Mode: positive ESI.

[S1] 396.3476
strong (>30%): 86.096 [C5H12N+] 132.102 [C6H14NO2+]
medium (5-30%): 95.085 [C7H11+] 111.125 133.099 350.349
weak (<5%): 107.087 109.102 121.029 [C7H5O2+] 122.105 133.973 137.096 165.163 171.067 173.101 176.973 201.166 227.178 229.164 243.206 253.091 265.259 271.158 294.314 299.152 332.263 351.334 363.328 378.349 381.319 394.208 394.378
Likely the lipid FA 18:1 amide of leucine (C24H45NO3, [M+H]+). Estimated probability 0.78. Eluted at 458 s.

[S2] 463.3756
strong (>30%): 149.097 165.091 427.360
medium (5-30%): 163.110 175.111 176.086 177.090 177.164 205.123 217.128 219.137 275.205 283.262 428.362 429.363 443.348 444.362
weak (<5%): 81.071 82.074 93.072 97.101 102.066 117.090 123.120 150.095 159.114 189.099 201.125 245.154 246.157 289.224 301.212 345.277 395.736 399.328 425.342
The ion is C29H51O4+. Eluted at 446 s.

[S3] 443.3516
strong (>30%): 149.096 [C10H13O+]
medium (5-30%): 150.101 165.094 427.361 443.348 [C29H47O3+ (precursor)]
weak (<5%): 83.091 95.085 121.100 123.117 [C9H15+] 128.112 139.018 139.111 161.130 165.157 177.172 187.108 187.142 217.197 261.258 262.247 315.269 321.285 382.319 415.370 423.330 425.290 427.404 441.355
The ion is C29H47O3+. This scan alone may not settle the call. Estimated probability 0.97. Eluted at 445 s.

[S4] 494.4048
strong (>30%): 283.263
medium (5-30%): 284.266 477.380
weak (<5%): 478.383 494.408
The ion is C26H56NO7+. Some main peaks are unassigned, so the spectrum may be mixed. Eluted at 455 s.

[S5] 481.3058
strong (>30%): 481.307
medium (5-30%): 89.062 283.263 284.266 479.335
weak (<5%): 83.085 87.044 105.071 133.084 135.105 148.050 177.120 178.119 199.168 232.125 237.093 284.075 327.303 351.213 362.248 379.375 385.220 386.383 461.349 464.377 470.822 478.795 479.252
Fragments with one fitting formula: 87.044 C4H7O2+, 83.085 C6H11+. Eluted at 442 s.

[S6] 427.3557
strong (>30%): 165.090 [C10H13O2+] 427.355 [C29H47O2+ (precursor)]
medium (5-30%): 81.070 [C6H9+] 121.063 125.132 [C9H17+] 149.098 149.131 163.114 166.097 177.090 [C11H13O2+] 180.116 191.107 [C12H15O2+] 191.184 203.154 204.105 205.122 [C13H17O2+] 217.118 231.136 [C15H19O2+] 238.163 273.258 [C20H33+] 284.270 287.278 301.217 [C20H29O2+] 317.255 322.325 329.258 359.285 383.350 409.349 410.304 411.322
weak (<5%): 131.068 155.074 347.286 372.293 399.327 [C27H43O2+]
Ion C29H47O2+, likely [M+H]+ of C29H46O2; structure open. Estimated probability 0.83. Eluted at 446 s.
Ranked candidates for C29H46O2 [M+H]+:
- CC(C)=CCCC(C)=CCCC(C)CCCC1(C)CCc2c(C)c(O)c(C)c(C)c2O1, p=0.20
- other, p=0.80

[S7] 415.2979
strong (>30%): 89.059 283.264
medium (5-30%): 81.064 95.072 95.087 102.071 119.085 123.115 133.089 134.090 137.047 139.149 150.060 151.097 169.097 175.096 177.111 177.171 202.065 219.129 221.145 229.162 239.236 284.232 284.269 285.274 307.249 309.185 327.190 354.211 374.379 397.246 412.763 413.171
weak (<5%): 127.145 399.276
Fragments with one fitting formula: 119.085 C9H11+, 89.059 C4H9O2+. Commonly read as 89.059 (polyethylene glycol unit), though other structures fit. Formula candidates: C23H44O4P+ 0.09. Eluted at 444 s.

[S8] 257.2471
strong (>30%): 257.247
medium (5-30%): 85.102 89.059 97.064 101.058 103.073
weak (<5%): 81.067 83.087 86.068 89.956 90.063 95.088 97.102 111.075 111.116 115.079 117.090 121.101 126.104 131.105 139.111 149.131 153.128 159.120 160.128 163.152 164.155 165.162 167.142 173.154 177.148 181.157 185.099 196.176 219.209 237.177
The ion is C16H33O2+. Eluted at 456 s.

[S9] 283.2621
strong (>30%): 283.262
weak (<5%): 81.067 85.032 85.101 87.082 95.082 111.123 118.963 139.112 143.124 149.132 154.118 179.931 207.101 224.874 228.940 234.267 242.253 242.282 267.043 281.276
The ion is C18H35O2+. This scan alone may not settle the call. Eluted at 450 s.

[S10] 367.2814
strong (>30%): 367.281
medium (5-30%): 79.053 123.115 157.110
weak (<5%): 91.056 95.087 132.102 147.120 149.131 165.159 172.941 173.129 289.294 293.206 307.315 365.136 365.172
Best ion formula, uncertain: C22H39O4+. This scan alone may not settle the call. Eluted at 459 s.

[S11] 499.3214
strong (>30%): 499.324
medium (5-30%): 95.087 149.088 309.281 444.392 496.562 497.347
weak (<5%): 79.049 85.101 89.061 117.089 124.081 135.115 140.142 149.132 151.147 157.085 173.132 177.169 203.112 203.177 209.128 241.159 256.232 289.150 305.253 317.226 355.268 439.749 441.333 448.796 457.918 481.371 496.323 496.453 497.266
Fragments with one fitting formula: 173.132 C13H17+, 149.132 C11H17+, 85.101 C6H13+. Eluted at 445 s.

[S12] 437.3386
strong (>30%): 283.262 [C18H35O2+]
medium (5-30%): 89.060 95.086 97.105 98.984 109.100 [C8H13+] 120.086 133.084 163.147 [C12H19+] 175.151 177.109 177.158 188.097 189.161 201.163 [C15H21+] 203.183 204.187 207.055 239.143 [C17H19O+] 283.206 [C20H27O+] 284.268 301.287 [C22H37+] 313.250 [C22H33O+] 377.288 378.267 435.308 435.361
weak (<5%): 107.085 [C8H11+] 122.106 133.174 135.081 172.142 174.139 199.150 203.140 322.266
Best ion formula, uncertain: C30H45O2+. This scan alone may not settle the call. Estimated probability 0.83. Eluted at 444 s.

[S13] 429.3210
strong (>30%): 283.263 [C18H35O2+] 410.304 [C24H42O5+•] 427.328 429.323 [C24H45O6+ (precursor)]
medium (5-30%): 84.081 97.098 112.075 116.051 117.091 [C6H13O2+] 123.116 [C9H15+] 147.114 165.094 168.179 189.167 191.089 191.113 195.137 [C12H19O2+] 202.154 213.158 232.130 259.179 274.218 284.265 287.218 315.691 336.320 350.277 355.303 356.310 409.337 413.304 415.258 427.300
weak (<5%): 95.085 [C7H11+] 161.131 187.145
Best ion formula, uncertain: C24H45O6+. Estimated probability 0.61. Eluted at 451 s.

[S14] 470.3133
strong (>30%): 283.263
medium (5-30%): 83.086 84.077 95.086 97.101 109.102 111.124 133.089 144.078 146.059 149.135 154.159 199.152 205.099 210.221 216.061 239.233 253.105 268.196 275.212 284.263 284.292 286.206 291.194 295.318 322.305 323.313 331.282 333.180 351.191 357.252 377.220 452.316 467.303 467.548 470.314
Fragments with one fitting formula: 154.159 C10H20N+, 97.101 C7H13+, 95.086 C7H11+, 83.086 C6H11+. Eluted at 443 s.

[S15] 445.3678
strong (>30%): 165.090 [C10H13O2+] 445.366 [C29H49O3+ (precursor)]
medium (5-30%): 83.087 97.102 [C7H13+] 121.096 123.114 159.115 163.110 166.095 175.122 187.147 [C14H19+] 191.113 192.111 217.120 219.134 231.142 231.165 233.154 [C15H21O2+] 262.269 267.187 283.265 285.217 427.360 428.370 429.344 443.381
weak (<5%): 94.063 98.986 113.137 117.087 151.108 157.097 177.089 201.162 233.125 412.340
Ion C29H49O3+, likely [M+H]+ of C29H48O3; structure open. Likely class: Prenol lipids. Estimated probability 0.71. Eluted at 453 s.

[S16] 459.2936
strong (>30%): 283.262 [C18H35O2+] 459.292 [C24H43O8+ (precursor)]
medium (5-30%): 87.044 [C4H7O2+] 89.059 [C4H9O2+] 133.085 [C6H13O3+] 155.100 177.111 [C8H17O4+] 284.264
weak (<5%): 83.086 90.061 91.067 93.070 95.086 [C7H11+] 107.071 107.086 [C8H11+] 123.103 124.078 124.991 155.073 163.040 171.136 201.162 218.162 272.320 294.236 300.371 321.282 329.244 336.275 352.241 410.346 438.339 441.306 441.330 456.275 456.364
Best ion formula, uncertain: C24H43O8+. This scan alone may not settle the call. Estimated probability 0.79. Eluted at 443 s.

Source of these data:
Source: Homo sapiens
Instrument: maXis
Study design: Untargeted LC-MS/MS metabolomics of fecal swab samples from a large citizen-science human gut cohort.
Material: feces
Clinical group: unhealthy (not otherwise specified)
Extract: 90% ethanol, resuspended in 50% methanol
Project: AmericanGut3K dataset
Tags: Fecal
MassIVE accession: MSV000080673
